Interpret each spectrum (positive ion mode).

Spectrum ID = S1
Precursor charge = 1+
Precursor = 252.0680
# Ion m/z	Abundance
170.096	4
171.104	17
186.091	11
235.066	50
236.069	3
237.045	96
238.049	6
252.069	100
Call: Tentatively Dansyl acid, CN(C)c1cccc2c(S(=O)(=O)O)cccc12 or a related isomer (C12H13NO3S, [M+H]+). Confidence 0.51. tR 4.2 min.
Possible structures for C12H13NO3S [M+H]+ (probability): Dansyl acid, CN(C)c1cccc2c(S(=O)(=O)O)cccc12 (39%); other (61%)
Peaks: 170.096 = C12H12N+; 186.091 = C12H12NO+; 252.069 = precursor

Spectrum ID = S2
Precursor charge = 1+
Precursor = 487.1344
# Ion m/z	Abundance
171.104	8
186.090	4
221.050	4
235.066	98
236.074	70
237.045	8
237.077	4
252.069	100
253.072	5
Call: Candidate ion formulas, none certain: C23H23N2O10+ (score 0.08, explains 98%). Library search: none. tR 4.2 min.

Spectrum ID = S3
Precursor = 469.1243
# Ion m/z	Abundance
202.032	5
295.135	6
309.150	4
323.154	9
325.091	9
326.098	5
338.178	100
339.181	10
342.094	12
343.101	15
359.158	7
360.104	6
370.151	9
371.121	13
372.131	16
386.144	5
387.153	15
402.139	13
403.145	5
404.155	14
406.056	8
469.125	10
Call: Candidate ion formulas, none certain: C24H25N2O4S2+ (score 0.20, explains 100%). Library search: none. tR 4.2 min.

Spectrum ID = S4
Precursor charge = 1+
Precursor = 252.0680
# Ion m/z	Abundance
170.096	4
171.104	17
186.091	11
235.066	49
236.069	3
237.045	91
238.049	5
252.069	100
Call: Tentatively Dansyl acid, CN(C)c1cccc2c(S(=O)(=O)O)cccc12 or a related isomer (C12H13NO3S, [M+H]+). Confidence 0.51. tR 4.2 min.
Possible structures for C12H13NO3S [M+H]+ (probability): Dansyl acid, CN(C)c1cccc2c(S(=O)(=O)O)cccc12 (39%); other (61%)
Peaks: 170.096 = C12H12N+; 186.091 = C12H12NO+; 252.069 = precursor

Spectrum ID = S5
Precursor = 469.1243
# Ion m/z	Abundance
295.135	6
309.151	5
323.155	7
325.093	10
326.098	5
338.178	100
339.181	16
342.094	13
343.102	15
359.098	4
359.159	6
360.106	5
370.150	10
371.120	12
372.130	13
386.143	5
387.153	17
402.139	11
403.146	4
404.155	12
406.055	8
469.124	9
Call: Candidate ion formulas, none certain: C24H25N2O4S2+ (score 0.20, explains 100%). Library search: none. tR 4.2 min.

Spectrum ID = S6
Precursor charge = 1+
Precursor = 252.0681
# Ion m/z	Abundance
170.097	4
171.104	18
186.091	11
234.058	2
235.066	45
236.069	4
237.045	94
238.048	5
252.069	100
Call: Tentatively Dansyl acid, CN(C)c1cccc2c(S(=O)(=O)O)cccc12 or a related isomer (C12H13NO3S, [M+H]+). Confidence 0.51. tR 4.2 min.
Possible structures for C12H13NO3S [M+H]+ (probability): Dansyl acid, CN(C)c1cccc2c(S(=O)(=O)O)cccc12 (39%); other (61%)
Peaks: 170.097 = C12H12N+; 186.091 = C12H12NO+; 252.069 = precursor

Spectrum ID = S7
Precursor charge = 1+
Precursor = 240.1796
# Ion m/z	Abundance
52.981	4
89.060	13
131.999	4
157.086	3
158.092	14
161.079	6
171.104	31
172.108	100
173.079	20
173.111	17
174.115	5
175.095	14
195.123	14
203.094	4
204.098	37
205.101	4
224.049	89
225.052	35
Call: Ion formula probably C10H26NO5+. tR 4.2 min.

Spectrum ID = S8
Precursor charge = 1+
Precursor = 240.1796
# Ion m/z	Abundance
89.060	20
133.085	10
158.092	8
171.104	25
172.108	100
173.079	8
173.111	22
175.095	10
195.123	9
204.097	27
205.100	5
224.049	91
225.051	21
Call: Ion formula probably C10H26NO5+. tR 4.2 min.

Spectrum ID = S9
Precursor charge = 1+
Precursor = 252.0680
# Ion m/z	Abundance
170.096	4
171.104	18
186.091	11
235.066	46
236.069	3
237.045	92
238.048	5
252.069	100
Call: Tentatively Dansyl acid, CN(C)c1cccc2c(S(=O)(=O)O)cccc12 or a related isomer (C12H13NO3S, [M+H]+). Likely class: Naphthalenes. Confidence 0.51. tR 4.2 min.
Possible structures for C12H13NO3S [M+H]+ (probability): Dansyl acid, CN(C)c1cccc2c(S(=O)(=O)O)cccc12 (39%); other (61%)
Peaks: 170.096 = C12H12N+; 186.091 = C12H12NO+; 252.069 = precursor

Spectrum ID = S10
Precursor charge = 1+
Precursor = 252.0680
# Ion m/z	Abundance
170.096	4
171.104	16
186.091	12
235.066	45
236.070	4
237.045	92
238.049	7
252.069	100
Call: Tentatively Dansyl acid, CN(C)c1cccc2c(S(=O)(=O)O)cccc12 or a related isomer (C12H13NO3S, [M+H]+). Confidence 0.51. tR 4.2 min.
Possible structures for C12H13NO3S [M+H]+ (probability): Dansyl acid, CN(C)c1cccc2c(S(=O)(=O)O)cccc12 (39%); other (61%)
Peaks: 170.096 = C12H12N+; 186.091 = C12H12NO+; 252.069 = precursor

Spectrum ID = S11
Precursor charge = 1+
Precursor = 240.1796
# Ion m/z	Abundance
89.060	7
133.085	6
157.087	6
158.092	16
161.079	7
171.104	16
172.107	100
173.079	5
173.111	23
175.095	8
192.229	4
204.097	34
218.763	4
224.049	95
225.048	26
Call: Ion formula probably C10H26NO5+. Some main peaks are unassigned, so the spectrum may be mixed. tR 4.2 min.

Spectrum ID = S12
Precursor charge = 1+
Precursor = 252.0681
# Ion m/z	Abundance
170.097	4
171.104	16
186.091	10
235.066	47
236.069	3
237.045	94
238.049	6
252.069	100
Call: Tentatively Dansyl acid, CN(C)c1cccc2c(S(=O)(=O)O)cccc12 or a related isomer (C12H13NO3S, [M+H]+). Confidence 0.51. tR 4.2 min.
Possible structures for C12H13NO3S [M+H]+ (probability): Dansyl acid, CN(C)c1cccc2c(S(=O)(=O)O)cccc12 (39%); other (61%)
Peaks: 170.097 = C12H12N+; 186.091 = C12H12NO+; 252.069 = precursor

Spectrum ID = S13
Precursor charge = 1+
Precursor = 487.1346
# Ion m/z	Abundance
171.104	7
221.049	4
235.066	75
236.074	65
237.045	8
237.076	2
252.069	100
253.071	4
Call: Candidate ion formulas, none certain: C23H23N2O10+ (score 0.09, explains 95%). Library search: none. tR 4.2 min.

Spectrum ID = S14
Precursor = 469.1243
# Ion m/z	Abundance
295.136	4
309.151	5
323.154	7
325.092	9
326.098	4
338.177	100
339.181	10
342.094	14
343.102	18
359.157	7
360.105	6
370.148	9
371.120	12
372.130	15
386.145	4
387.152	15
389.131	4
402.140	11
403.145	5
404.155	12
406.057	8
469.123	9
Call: Candidate ion formulas, none certain: C24H25N2O4S2+ (score 0.21, explains 100%). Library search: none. tR 4.2 min.

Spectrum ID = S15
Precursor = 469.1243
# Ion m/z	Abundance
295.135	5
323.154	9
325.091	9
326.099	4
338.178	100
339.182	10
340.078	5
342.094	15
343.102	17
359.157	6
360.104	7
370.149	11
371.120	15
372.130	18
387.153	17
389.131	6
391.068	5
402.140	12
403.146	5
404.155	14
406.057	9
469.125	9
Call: Candidate ion formulas, none certain: C24H25N2O4S2+ (score 0.20, explains 100%). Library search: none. tR 4.2 min.

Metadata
Source given for the study: environmental samples
Method: carbonyl derivatization
Project: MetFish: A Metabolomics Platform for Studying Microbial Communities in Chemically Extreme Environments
